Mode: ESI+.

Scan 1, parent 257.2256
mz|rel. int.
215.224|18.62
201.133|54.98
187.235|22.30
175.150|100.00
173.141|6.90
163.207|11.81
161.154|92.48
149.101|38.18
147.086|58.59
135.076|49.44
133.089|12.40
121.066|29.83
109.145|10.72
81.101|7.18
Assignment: Composition C19H29+; not identified further. This scan alone may not settle the call. Much of the strong signal is not assigned to this ion. Elutes at 29.2 min.

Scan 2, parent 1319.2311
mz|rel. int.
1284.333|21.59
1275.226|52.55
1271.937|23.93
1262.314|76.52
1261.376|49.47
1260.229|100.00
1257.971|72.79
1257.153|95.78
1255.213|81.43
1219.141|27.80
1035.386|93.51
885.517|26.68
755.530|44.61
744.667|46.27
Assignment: Tentative composition C90H160NO4+. Another ion of the same compound would help confirm this. Elutes at 29.2 min.

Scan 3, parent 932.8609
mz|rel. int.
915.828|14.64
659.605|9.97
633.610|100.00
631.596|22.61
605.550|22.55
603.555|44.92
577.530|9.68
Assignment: Tentative composition C59H114NO6+. Elutes at 29.2 min.

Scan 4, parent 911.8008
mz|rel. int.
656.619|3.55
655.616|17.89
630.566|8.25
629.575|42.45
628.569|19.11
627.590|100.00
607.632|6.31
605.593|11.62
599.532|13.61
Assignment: Composition C57H108NaO6+; not identified further. This scan alone may not settle the call. Elutes at 29.3 min.

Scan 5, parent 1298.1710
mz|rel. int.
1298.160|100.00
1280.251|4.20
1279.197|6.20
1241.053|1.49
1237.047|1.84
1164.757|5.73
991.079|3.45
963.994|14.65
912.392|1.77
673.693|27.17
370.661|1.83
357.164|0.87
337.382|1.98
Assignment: Composition C90H153O4+; not identified further. Another ion of the same compound would help confirm this. Elutes at 29.3 min.

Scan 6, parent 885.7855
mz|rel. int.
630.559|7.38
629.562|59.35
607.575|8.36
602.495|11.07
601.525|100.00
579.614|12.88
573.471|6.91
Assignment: Composition C55H106NaO6+; not identified further. This scan alone may not settle the call. Elutes at 29.3 min.

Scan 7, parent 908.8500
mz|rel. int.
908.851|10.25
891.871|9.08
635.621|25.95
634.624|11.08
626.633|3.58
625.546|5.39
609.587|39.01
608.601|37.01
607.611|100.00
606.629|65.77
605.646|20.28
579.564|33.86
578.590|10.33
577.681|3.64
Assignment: Tentative composition C57H112NO6+. The selected precursor is its M+2 isotope peak. Elutes at 29.3 min.

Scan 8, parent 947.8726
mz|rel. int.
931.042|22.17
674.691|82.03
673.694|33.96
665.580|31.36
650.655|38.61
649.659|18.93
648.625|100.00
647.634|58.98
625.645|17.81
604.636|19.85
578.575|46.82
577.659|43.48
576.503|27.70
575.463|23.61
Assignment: Tentative composition C59H115N2O6+. Another ion of the same compound would help confirm this. Elutes at 29.3 min.
Fragment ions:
604.636: C41H82NO+
647.634: C43H83O3+
649.659: C42H85N2O2+
665.580: C40H77N2O5+
673.694: C45H89N2O+

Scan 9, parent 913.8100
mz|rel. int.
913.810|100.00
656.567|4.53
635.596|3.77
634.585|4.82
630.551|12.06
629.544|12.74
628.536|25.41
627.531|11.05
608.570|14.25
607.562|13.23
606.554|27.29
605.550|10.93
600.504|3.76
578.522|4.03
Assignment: No confident match or formula. Elutes at 29.4 min.

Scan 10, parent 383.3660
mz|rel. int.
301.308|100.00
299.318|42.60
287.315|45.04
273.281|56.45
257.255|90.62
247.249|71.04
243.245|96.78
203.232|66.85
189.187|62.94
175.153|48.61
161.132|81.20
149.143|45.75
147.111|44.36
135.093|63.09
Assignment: Composition C28H47+; not identified further. This scan alone may not settle the call. Much of the strong signal is not assigned to this ion. Elutes at 29.4 min.

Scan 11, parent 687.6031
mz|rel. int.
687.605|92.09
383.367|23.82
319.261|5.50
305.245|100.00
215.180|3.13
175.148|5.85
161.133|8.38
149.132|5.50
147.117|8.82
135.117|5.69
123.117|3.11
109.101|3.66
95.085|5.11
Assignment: [M+Na]+ of C46H80O2; probably SE 28:1/18:1, CCCCCCCCC=CCCCCCCCC(=O)OC1CCC2(C)C(=CCC3C2CCC2(C)C(C(C)CCC(C)C(C)C)CCC32)C1 or a near isomer. Class: Steroids and steroid derivatives. Elutes at 29.4 min.
Fragment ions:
95.085: C7H11+
135.117: C10H15+
147.117: C11H15+
149.132: C11H17+
161.133: C12H17+
175.148: C13H19+
305.245: C18H34NaO2+
319.261: C19H36NaO2+
383.367: C28H47+
687.605: C46H80NaO2+ (precursor)
Chance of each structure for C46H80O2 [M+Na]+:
SE 28:1/18:1, CCCCCCCCC=CCCCCCCCC(=O)OC1CCC2(C)C(=CCC3C2CCC2(C)C(C(C)CCC(C)C(C)C)CCC32)C1 (0.30)
CCCCCCCCC=CCCCCCCCC(=O)OC1CCC2(C)C(=CCC3C2CCC2(C)C(C(C)CCCC(C)CC)CCC32)C1 (0.03)
something else (0.67)

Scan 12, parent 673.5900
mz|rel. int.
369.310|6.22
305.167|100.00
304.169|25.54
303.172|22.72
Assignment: Composition C45H78NaO2+; not identified further. This scan alone may not settle the call. Much of the strong signal is not assigned to this ion. Elutes at 29.5 min.

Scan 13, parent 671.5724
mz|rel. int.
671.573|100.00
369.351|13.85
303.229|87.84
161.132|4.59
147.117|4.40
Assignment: A weak lead: CE 18:2, C45H76O2, [M+Na]+. Elutes at 29.5 min.
Fragment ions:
147.117: C11H15+
161.132: C12H17+
303.229: C18H32NaO2+
369.351: C27H45+
671.573: C45H76NaO2+ (precursor)

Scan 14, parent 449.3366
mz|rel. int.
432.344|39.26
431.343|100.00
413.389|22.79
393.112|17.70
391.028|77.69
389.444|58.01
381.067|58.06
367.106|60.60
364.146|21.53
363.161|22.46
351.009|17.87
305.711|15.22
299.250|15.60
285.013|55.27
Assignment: Tentative composition C26H45N2O4+. This scan alone may not settle the call. Much of the strong signal is not assigned to this ion. Elutes at 29.6 min.

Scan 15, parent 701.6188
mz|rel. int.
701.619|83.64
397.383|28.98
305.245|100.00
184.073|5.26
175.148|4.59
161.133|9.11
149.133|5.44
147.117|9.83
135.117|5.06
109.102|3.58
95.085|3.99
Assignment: Candidate ion formulas, none certain: C47H82NaO2+ (score 0.11, explains 84%). By mass alone: 161.133 C12H17+, 149.133 C11H17+, 147.117 C11H15+, 135.117 C10H15+. Elutes at 29.7 min.

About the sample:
Organism or sample type: Homo sapiens
Instrument: LTQ Velos ETD
Preparation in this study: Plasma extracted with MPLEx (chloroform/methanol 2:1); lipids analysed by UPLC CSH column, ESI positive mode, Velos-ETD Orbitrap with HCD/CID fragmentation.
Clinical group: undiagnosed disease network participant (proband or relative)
Material: blood plasma
Method: LC-MS/MS lipidomics, positive mode
Dataset: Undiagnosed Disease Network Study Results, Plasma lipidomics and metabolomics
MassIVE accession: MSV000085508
